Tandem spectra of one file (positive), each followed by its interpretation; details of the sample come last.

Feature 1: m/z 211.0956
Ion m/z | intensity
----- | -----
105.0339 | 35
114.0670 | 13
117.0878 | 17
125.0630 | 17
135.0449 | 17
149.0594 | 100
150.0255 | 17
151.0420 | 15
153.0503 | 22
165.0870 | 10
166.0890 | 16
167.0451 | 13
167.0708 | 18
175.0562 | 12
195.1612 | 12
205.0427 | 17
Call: Ion formula probably C11H15O4+. RT = 1.2 min.
Chance of each structure for C11H14O4 [M+H]+: 2-(2-Hydroxyethoxy)ethyl benzoate, O=C(OCCOCCO)c1ccccc1: 46%; something else: 54%
Peaks: 167.0708: C9H11O3+; 149.0594: C9H9O2+; 135.0449: C8H7O2+; 105.0339: C7H5O+

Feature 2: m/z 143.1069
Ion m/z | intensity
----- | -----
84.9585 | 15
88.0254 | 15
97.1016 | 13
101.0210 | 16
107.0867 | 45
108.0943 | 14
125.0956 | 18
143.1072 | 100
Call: C8H15O2+; most likely C8H14O2 as [M+H]+. No structure assigned. RT = 1.3 min.
Chance of each structure for C8H14O2 [M+H]+: 4-butyloxolan-2-one, CCCCC1COC(=O)C1: 10%; 6-methyl-7,9-dioxabicyclo[4.2.1]nonane, CC12CCCCC(CO1)O2: 7%; gamma-Octanolactone, CCCCC1CCC(=O)O1: 6%; 6-methyloxocan-2-one, CC1CCCC(=O)OCC1: 4%; something else: 73%
Peaks: 143.1072: C8H15O2+ (precursor); 125.0956: C8H13O+; 107.0867: C8H11+; 97.1016: C7H13+

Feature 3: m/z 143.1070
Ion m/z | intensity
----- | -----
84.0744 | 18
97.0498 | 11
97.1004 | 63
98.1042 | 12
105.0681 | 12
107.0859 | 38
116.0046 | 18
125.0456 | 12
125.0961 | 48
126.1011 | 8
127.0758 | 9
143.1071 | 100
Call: Ion formula probably C8H15O2+. RT = 1.3 min.
Chance of each structure for C8H14O2 [M+H]+: gamma-Octanolactone, CCCCC1CCC(=O)O1: 11%; CCCC1CCCC(=O)O1: 6%; something else: 83%
Peaks: 143.1071: C8H15O2+ (precursor); 127.0758: C7H11O2+; 125.0961: C8H13O+; 107.0859: C8H11+; 97.1004: C7H13+

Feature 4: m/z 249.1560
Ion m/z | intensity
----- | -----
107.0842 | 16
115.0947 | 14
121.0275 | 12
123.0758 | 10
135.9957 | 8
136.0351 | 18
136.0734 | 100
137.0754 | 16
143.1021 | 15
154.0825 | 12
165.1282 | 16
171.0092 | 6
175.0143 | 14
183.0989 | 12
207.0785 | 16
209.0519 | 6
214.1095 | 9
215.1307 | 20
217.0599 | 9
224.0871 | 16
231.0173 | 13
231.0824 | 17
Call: The ion is C12H22N2NaO2+. A better scan would help confirm this. RT = 1.4 min.
Peaks: 165.1282: C11H17O+; 154.0825: C6H13NNaO2+; 136.0734: C6H11NNaO+; 136.0351: C5H7NNaO2+

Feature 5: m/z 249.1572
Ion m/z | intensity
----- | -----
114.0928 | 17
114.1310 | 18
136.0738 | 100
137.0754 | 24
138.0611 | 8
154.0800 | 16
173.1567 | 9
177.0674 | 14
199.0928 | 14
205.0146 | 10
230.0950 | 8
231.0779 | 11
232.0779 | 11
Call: The ion is C12H22N2NaO2+. A better scan would help confirm this. RT = 1.4 min.
Peaks: 136.0738: C6H11NNaO+; 114.0928: C6H12NO+

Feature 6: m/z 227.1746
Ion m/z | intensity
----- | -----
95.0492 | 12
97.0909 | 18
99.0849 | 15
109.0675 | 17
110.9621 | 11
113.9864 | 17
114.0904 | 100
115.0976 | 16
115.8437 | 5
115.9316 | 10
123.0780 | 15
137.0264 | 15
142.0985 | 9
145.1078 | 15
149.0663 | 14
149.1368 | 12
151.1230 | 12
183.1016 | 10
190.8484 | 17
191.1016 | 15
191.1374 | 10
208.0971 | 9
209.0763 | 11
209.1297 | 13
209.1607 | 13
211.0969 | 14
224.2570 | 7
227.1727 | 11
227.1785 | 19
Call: Ion formula probably C12H23N2O2+. RT = 1.4 min

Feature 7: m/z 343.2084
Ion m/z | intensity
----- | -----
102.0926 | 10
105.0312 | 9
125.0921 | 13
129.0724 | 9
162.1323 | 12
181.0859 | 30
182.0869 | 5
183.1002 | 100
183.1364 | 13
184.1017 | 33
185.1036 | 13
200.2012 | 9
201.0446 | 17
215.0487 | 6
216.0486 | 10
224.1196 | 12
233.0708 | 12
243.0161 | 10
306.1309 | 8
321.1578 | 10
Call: The ion is C16H32NaO6+. A better scan would help confirm this. RT = 1.5 min.
Peaks: 181.0859: C10H13O3+; 125.0921: C6H14NaO+

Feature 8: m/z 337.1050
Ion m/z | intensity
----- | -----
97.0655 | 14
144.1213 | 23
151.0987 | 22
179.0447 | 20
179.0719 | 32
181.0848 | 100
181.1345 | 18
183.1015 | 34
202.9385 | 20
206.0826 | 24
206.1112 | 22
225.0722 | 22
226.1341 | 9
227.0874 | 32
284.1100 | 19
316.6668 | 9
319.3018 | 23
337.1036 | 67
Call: Ion formula probably C18H18NaO5+. Another ion of the same compound would help confirm this. RT = 1.5 min

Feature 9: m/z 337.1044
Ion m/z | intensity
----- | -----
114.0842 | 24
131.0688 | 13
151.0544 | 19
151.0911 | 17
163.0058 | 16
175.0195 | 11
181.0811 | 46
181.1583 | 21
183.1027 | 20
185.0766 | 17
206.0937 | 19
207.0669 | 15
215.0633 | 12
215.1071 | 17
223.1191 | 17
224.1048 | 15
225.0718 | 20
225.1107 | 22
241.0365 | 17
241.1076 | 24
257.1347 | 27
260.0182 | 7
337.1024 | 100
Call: Ion formula probably C18H18NaO5+. Another ion of the same compound would help confirm this. RT = 1.6 min

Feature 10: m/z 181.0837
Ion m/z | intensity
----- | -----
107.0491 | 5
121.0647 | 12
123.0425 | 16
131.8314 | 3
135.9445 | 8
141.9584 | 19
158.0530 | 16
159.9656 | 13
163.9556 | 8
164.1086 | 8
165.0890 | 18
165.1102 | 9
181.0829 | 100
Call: Ion formula probably C8H14NaO3+. Another ion of the same compound would help confirm this. RT = 1.6 min

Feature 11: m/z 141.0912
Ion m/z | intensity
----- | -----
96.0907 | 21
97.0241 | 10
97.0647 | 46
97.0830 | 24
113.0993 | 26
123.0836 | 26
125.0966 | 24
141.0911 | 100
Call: The ion is C8H13O2+. RT = 1.7 min

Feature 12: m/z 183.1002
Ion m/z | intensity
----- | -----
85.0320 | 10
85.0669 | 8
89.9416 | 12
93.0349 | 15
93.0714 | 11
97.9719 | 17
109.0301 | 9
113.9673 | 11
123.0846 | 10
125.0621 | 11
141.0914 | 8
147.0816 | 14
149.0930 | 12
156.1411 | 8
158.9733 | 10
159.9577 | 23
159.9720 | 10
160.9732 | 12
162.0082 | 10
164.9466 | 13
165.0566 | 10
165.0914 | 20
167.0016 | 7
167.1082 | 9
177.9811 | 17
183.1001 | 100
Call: The ion is C10H15O3+. A better scan would help confirm this. RT = 1.7 min

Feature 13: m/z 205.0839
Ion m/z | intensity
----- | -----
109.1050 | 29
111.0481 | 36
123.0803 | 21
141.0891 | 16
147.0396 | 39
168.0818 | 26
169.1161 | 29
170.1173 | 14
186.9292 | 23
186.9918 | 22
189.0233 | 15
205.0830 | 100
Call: The ion is C10H14NaO3+. Another ion of the same compound would help confirm this. Much of the strong signal is not assigned to this ion. RT = 1.8 min

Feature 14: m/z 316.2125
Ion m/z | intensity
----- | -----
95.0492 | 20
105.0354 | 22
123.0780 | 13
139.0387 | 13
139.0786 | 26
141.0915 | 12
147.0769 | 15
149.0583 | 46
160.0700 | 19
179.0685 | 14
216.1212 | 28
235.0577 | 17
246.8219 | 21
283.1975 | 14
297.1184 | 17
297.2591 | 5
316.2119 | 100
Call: Ion formula probably C16H30NO5+. A better scan would help confirm this. RT = 1.9 min

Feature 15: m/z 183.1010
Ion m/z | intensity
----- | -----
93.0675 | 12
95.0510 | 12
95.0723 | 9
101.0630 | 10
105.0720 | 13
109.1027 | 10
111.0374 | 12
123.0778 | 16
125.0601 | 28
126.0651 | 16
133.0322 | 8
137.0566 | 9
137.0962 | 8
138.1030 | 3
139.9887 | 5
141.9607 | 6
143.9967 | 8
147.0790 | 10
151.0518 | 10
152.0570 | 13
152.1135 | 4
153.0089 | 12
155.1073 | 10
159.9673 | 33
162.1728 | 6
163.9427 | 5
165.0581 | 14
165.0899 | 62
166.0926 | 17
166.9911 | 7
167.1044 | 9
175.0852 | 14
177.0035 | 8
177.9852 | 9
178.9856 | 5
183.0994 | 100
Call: C10H15O3+; most likely C10H14O3 as [M+H]+. No structure assigned. RT = 1.9 min

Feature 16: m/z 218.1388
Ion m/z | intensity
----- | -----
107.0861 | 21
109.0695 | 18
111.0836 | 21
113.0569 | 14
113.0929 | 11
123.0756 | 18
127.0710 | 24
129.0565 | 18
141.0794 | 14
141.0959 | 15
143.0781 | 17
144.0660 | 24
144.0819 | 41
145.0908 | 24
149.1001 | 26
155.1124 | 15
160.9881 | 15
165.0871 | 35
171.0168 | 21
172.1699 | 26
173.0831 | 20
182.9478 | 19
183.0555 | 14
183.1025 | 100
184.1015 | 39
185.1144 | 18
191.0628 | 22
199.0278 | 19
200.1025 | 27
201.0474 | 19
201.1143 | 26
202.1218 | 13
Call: Ion formula probably C10H20NO4+. Much of the strong signal is not assigned to this ion. RT = 1.9 min

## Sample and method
Acquired on: maXis
Study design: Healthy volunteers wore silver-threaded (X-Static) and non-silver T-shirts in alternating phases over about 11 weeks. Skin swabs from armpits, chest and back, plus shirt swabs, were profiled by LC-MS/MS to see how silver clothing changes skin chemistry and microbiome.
Run type: blank
Method: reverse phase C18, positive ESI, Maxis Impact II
Project: Lululemon clothes study
Tags: clothes, beauty
Repository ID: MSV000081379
